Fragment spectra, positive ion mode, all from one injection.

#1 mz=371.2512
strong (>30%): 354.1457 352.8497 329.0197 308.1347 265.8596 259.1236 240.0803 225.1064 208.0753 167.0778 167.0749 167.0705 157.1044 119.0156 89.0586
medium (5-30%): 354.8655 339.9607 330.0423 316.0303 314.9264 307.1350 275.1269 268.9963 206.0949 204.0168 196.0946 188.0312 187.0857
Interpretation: Small ions: 89.0586 C4H9O2+. No formula scored well. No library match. Observed at 7.2 min.

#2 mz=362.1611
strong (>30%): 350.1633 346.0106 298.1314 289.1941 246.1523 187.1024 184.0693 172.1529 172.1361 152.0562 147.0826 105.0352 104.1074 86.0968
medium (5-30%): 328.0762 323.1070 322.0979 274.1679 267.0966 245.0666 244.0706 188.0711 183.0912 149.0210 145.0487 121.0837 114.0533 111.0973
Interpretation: Small ions: 104.1074 C5H14NO+, 86.0968 C5H12N+. No formula scored well. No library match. Observed at 6.9 min.

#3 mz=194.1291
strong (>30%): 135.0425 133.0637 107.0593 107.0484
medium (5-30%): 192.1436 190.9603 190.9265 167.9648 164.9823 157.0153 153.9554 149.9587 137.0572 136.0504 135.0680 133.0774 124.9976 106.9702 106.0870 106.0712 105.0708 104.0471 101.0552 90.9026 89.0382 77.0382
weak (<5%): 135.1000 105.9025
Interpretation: Best ion formula, uncertain: C10H16N3O+. This spectrum alone may not be enough to confirm it. Observed at 7.1 min.

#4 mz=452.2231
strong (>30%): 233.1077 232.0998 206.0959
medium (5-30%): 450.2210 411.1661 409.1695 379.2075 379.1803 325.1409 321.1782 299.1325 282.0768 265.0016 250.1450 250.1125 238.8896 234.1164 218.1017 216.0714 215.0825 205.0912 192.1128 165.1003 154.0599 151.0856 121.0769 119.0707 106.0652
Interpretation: Ranked ion formulas (unconfirmed): C25H30N3O5+, score 0.18. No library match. Observed at 6.8 min.

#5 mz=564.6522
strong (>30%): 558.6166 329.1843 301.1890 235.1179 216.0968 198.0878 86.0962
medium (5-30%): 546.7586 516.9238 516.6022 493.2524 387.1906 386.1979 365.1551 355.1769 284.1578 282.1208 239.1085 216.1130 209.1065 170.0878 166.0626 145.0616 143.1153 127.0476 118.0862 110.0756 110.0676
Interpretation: Small ions: 118.0862 C5H12NO2+, 86.0962 C5H12N+. No formula scored well. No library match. Observed at 7.1 min.

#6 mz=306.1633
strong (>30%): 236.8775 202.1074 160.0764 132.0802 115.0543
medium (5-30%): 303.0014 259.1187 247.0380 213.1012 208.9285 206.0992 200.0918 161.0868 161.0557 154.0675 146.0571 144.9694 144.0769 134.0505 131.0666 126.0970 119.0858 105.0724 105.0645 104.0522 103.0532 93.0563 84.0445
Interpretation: Losses from the precursor: C6H12O6 to 126.0970. Small ions: 105.0645 C3H9N2O2+. No formula scored well. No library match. Observed at 6.8 min.

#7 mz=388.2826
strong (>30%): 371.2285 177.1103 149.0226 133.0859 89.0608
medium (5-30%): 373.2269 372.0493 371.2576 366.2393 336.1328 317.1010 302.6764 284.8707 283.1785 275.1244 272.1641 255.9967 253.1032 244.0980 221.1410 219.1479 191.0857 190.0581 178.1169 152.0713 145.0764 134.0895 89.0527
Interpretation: Small ions: 89.0608 C4H9O2+. No formula scored well. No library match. Observed at 7.2 min.

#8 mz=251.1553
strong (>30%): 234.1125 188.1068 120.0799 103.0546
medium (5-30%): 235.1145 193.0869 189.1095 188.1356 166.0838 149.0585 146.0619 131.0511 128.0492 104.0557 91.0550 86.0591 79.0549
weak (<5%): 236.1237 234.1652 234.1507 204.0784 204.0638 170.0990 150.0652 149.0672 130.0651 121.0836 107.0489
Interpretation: Small ions: 86.0591 C4H8NO+, 79.0549 C6H7+. No formula scored well. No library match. Observed at 6.6 min.

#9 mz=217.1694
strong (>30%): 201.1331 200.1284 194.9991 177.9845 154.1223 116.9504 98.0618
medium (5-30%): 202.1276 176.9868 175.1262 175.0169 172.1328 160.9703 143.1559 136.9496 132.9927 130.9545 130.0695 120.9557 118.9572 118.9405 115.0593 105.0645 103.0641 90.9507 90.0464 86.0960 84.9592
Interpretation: Small ions: 143.1559 C8H19N2+, 98.0618 C5H8NO+, 86.0960 C5H12N+. No formula scored well. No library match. Observed at 6.4 min.

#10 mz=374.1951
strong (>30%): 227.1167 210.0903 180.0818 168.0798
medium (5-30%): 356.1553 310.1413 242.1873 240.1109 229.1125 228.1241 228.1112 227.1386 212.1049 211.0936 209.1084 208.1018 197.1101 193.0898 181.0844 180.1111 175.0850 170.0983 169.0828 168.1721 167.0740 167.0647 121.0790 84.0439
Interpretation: Ranked ion formulas (unconfirmed): C16H28N3O7+, score 0.10. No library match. Observed at 6.5 min.

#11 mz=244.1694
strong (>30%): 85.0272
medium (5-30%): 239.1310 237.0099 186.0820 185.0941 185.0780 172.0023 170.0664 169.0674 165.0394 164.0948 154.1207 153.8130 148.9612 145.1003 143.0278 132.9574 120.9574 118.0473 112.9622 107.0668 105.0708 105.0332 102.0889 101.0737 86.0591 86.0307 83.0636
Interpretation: Losses from the precursor: C3H9N to 185.0941. Small ions: 86.0591 C4H8NO+. No formula scored well. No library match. Observed at 6.5 min.

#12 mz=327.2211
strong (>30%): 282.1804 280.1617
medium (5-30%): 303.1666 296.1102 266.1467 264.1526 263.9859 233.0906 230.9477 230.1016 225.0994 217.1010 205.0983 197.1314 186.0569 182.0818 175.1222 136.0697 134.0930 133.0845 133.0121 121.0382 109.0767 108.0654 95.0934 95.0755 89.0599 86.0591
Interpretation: Small ions: 109.0767 C6H9N2+, 108.0654 C3H10NO3+, 89.0599 C4H9O2+, 86.0591 C4H8NO+. No formula scored well. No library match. Observed at 6.9 min.

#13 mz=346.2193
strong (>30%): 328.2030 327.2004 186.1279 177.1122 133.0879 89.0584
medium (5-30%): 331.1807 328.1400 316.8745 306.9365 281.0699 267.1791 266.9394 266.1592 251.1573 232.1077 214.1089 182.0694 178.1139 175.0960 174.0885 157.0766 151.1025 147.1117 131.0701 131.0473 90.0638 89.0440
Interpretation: Small ions: 147.1117 C6H15N2O2+, 89.0584 C4H9O2+. No formula scored well. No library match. Observed at 6.9 min.

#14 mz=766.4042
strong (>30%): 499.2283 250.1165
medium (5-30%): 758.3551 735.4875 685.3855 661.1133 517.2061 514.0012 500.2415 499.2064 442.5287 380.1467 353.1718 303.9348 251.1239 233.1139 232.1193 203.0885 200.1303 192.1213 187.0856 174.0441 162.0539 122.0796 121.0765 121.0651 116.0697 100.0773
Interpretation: Small ions: 116.0697 C5H10NO2+, 100.0773 C5H10NO+. No formula scored well. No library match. Observed at 6.3 min.

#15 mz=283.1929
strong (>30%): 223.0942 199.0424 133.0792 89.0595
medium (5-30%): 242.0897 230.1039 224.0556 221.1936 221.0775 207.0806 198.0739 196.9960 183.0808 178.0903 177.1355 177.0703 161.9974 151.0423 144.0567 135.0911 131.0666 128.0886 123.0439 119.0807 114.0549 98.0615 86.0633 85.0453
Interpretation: Small ions: 89.0595 C4H9O2+. No formula scored well. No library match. Observed at 6.6 min.

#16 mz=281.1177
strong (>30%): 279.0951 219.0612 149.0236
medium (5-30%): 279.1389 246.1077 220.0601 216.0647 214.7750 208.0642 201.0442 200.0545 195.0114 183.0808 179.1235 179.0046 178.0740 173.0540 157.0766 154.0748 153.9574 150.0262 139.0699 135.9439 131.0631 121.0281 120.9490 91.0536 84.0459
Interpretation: Small ions: 173.0540 C6H9N2O4+, 84.0459 C4H6NO+. No formula scored well. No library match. Observed at 6.5 min.

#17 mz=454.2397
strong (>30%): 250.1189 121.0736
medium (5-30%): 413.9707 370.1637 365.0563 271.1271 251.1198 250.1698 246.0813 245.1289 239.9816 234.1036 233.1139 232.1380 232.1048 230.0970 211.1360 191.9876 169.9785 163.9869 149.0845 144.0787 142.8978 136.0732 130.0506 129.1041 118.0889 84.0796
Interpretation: Small ions: 129.1041 C6H13N2O+, 84.0796 C5H10N+. No formula scored well. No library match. Observed at 6.4 min.

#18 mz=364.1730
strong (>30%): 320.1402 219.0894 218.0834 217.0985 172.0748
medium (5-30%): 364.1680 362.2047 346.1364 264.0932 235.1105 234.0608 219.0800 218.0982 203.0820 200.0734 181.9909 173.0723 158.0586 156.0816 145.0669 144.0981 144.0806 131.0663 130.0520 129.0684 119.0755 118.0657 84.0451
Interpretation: Small ions: 84.0451 C4H6NO+. Ranked ion formulas (unconfirmed): C18H26N3O3S+, score 0.15. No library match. Observed at 6.4 min.

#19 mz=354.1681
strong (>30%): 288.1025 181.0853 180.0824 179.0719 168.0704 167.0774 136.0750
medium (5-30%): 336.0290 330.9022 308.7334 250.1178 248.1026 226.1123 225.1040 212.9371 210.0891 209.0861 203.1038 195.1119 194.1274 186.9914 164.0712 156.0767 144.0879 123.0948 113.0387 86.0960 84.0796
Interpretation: Small ions: 86.0960 C5H12N+, 84.0796 C5H10N+. No formula scored well. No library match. Observed at 6.8 min.
